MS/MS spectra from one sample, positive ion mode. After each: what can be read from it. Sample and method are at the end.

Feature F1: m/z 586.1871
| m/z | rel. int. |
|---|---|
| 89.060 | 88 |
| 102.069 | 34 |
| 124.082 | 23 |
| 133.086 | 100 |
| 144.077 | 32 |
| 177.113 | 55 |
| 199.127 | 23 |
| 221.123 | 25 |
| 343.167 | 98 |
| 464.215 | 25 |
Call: Low-mass fragments fit 144.077 C5H10N3O2+, 89.060 C4H9O2+. It comes off at 4.3 min.

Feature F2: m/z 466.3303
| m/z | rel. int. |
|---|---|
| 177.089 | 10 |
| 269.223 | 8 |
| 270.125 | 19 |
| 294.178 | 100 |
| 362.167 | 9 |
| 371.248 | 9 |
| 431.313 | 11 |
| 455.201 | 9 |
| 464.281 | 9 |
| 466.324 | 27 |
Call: Unknown. It comes off at 4.8 min.

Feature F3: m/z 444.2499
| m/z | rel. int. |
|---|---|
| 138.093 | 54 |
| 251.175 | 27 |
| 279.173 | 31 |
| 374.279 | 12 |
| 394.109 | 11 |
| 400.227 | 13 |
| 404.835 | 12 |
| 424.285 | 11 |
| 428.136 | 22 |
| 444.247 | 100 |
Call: Low-mass fragments fit 138.093 C8H12NO+. It comes off at 4.3 min.

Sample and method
Species: Homo sapiens
Mass spectrometer: impact
Preparation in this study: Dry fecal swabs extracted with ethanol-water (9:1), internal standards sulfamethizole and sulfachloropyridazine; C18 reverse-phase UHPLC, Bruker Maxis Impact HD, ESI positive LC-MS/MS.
This injection: material: feces; extract: ethanol-water (9:1); time: day 18; clinical group: healthy; method: C18 reverse phase, ESI positive, Maxis Impact HD
Study: Malawi Legume Study
